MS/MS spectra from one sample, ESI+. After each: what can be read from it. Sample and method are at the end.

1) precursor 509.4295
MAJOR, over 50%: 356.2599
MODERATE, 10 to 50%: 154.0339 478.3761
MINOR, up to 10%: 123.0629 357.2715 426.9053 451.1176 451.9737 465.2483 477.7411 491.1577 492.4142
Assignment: Ion formula probably C30H57N2O4+. This scan alone may not settle the call. Retention time: 3.8 min.

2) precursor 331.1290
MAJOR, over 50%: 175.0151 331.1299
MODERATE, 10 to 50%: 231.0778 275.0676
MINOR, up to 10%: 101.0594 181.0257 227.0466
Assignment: Ion formula probably C15H24O6P+. Confidence 0.50. Retention time: 4.4 min.
Possible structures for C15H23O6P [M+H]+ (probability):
CCCCOP(=O)(OCC1(CO)COC1)Oc1ccccc1 (in silico) 15%
none of these 85%
Fragment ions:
m/z 331.1299 C15H24O6P+ precursor
m/z 275.0676 C11H16O6P+ (loss of C4H8)
m/z 231.0778 C10H16O4P+
m/z 227.0466 C10H12O4P+
m/z 175.0151 C6H8O4P+
m/z 101.0594 C5H9O2+

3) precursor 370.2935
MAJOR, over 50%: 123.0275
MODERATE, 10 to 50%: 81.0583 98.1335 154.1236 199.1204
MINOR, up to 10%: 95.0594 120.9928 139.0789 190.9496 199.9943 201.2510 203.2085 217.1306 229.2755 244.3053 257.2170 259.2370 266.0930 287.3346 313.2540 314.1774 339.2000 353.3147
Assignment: Ion formula probably C21H40NO4+. This scan alone may not settle the call. Retention time: 4.5 min.

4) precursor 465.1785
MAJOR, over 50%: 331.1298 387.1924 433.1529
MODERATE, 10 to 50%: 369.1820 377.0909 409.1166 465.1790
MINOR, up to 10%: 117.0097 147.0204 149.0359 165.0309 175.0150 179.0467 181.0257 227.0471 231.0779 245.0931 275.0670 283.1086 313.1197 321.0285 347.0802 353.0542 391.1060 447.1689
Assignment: Losses from the precursor: CH4O to 433.1529, C4H8 to 409.1166. Ranked ion formulas (unconfirmed): C20H35O8P2+ (100% of fragment height). Retention time: 4.1 min.

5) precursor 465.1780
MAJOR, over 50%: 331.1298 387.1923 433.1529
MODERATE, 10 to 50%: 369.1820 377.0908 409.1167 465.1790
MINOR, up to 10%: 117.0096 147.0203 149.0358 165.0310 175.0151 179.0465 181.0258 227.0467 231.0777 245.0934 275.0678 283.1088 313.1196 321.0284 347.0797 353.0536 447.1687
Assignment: Losses from the precursor: CH4O to 433.1529, C4H8 to 409.1167. Ranked ion formulas (unconfirmed): C20H35O8P2+ (100% of fragment height). If right, neutral C20H34O8P2, [M+H]+. Assuming C20H35O8P2+: assigned ions: 447.1687 C20H33O7P2+, 433.1529 C19H31O7P2+, 409.1167 C16H27O8P2+, 377.0908 C15H23O7P2+, 369.1820 C19H30O5P+, 321.0284 C11H15O7P2+, 313.1196 C15H22O5P+, 181.0258 C5H10O5P+. Retention time: 4.3 min.

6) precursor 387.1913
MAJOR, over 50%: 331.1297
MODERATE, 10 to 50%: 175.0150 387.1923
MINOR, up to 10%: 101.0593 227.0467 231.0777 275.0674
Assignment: Losses from the precursor: C4H8 to 331.1297. Ranked ion formulas (unconfirmed): C19H32O6P+ (100% of fragment height). Retention time: 4.3 min.

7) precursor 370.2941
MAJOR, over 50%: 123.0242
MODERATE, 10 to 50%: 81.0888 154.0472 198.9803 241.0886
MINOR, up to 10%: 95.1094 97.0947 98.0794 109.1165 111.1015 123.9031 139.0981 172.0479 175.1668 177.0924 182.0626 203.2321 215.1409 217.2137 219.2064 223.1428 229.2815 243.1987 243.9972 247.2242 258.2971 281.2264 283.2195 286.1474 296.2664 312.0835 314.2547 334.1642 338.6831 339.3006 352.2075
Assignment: Ion formula probably C21H40NO4+. This scan alone may not settle the call. Retention time: 3.9 min.

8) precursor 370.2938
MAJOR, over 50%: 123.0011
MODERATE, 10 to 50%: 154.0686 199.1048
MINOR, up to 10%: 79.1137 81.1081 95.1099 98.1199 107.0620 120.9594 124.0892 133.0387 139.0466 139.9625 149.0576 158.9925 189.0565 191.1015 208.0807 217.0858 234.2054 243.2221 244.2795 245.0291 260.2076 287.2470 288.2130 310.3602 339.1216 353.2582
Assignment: Ion formula probably C21H40NO4+. This scan alone may not settle the call. Much of the strong signal is not assigned to this ion. Retention time: 4.3 min.

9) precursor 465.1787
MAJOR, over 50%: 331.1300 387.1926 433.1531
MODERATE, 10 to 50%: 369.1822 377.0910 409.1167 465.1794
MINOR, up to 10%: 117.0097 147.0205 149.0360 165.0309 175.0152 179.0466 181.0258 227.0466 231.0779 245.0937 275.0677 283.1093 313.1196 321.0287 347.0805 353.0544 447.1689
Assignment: Losses from the precursor: CH4O to 433.1531, C4H8 to 409.1167. Ranked ion formulas (unconfirmed): C20H35O8P2+ (100% of fragment height). Retention time: 4.0 min.

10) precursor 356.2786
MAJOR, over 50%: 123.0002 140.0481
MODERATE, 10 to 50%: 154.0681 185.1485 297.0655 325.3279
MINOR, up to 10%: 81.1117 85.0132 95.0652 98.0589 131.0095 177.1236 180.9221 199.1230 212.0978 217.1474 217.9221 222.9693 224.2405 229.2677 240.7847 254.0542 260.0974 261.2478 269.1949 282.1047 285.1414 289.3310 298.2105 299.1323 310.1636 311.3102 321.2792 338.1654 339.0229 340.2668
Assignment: Ion formula probably C20H38NO4+. This scan alone may not settle the call. Much of the strong signal is not assigned to this ion. Retention time: 3.9 min.

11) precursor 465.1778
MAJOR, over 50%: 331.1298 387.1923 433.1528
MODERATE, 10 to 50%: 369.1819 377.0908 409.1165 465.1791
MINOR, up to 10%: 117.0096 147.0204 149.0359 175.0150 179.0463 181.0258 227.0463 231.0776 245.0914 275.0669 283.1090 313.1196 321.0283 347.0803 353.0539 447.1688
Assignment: Losses from the precursor: CH4O to 433.1528, C4H8 to 409.1165. Ranked ion formulas (unconfirmed): C20H35O8P2+ (100% of fragment height). If right, neutral C20H34O8P2, [M+H]+. Assuming C20H35O8P2+: main product ions: 447.1688 C20H33O7P2+, 433.1528 C19H31O7P2+, 409.1165 C16H27O8P2+, 377.0908 C15H23O7P2+, 369.1819 C19H30O5P+, 321.0283 C11H15O7P2+, 313.1196 C15H22O5P+, 181.0258 C5H10O5P+. Retention time: 4.5 min.

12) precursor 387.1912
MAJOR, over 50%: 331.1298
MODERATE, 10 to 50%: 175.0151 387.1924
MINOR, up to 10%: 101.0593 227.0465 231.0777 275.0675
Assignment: Losses from the precursor: C4H8 to 331.1298. Ranked ion formulas (unconfirmed): C19H32O6P+ (100% of fragment height); C24H28NaO3+ (100% of fragment height). If right, neutral C19H31O6P, [M+H]+. Assuming C19H32O6P+: fragments: 331.1298 C15H24O6P+, 275.0675 C11H16O6P+, 231.0777 C10H16O4P+, 175.0151 C6H8O4P+. Retention time: 4.4 min.

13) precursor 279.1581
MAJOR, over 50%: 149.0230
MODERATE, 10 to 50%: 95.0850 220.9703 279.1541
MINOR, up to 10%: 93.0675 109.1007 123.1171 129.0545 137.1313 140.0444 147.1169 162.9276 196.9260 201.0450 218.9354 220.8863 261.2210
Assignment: Likely formula C16H22O4 ([M+H]+, ion C16H23O4+). Class: Benzene and substituted derivatives. Confidence 0.92. Retention time: 3.4 min.
Possible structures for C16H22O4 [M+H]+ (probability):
Dibutyl phthalate, CCCCOC(=O)c1ccccc1C(=O)OCCCC 30%
Diisobutyl phthalate, CC(C)COC(=O)c1ccccc1C(=O)OCC(C)C 11%
MEHP, CCCCC(CC)COC(=O)c1ccccc1C(=O)O 8%
Octyl hydrogen phthalate, CCCCCCCCOC(=O)c1ccccc1C(=O)O 5%
none of these 46%
Fragment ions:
m/z 149.0230 C8H5O3+
m/z 137.1313 C10H17+
m/z 123.1171 C9H15+
m/z 109.1007 C8H13+
m/z 95.0850 C7H11+

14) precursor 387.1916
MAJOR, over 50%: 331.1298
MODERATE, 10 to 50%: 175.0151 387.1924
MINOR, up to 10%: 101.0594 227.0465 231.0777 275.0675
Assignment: Losses from the precursor: C4H8 to 331.1298. Ranked ion formulas (unconfirmed): C19H32O6P+ (100% of fragment height). Retention time: 4.1 min.

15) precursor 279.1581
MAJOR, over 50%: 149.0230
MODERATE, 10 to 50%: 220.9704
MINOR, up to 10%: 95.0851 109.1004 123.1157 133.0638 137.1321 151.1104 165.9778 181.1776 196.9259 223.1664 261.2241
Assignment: Likely formula C16H22O4 ([M+H]+, ion C16H23O4+). Class: Benzene and substituted derivatives. Confidence 0.93. Retention time: 3.8 min.
Possible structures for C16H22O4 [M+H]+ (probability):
Dibutyl phthalate, CCCCOC(=O)c1ccccc1C(=O)OCCCC 30%
Diisobutyl phthalate, CC(C)COC(=O)c1ccccc1C(=O)OCC(C)C 11%
MEHP, CCCCC(CC)COC(=O)c1ccccc1C(=O)O 8%
Octyl hydrogen phthalate, CCCCCCCCOC(=O)c1ccccc1C(=O)O 5%
none of these 46%
Fragment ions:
m/z 149.0230 C8H5O3+
m/z 137.1321 C10H17+
m/z 123.1157 C9H15+
m/z 109.1004 C8H13+
m/z 95.0851 C7H11+

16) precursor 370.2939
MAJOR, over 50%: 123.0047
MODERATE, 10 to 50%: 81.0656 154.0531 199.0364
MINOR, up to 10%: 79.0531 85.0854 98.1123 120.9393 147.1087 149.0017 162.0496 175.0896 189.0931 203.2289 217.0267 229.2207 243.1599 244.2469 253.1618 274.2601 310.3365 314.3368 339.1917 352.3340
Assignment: Ion formula probably C21H40NO4+. This scan alone may not settle the call. Much of the strong signal is not assigned to this ion. Retention time: 4.1 min.

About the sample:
Source: Homo sapiens
Mass spectrometer: LTQ Velos ETD
Preparation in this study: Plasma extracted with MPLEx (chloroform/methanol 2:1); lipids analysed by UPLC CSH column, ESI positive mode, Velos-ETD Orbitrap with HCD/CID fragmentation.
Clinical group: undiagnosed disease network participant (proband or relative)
Material: blood plasma
Method: LC-MS/MS lipidomics, positive mode
Study: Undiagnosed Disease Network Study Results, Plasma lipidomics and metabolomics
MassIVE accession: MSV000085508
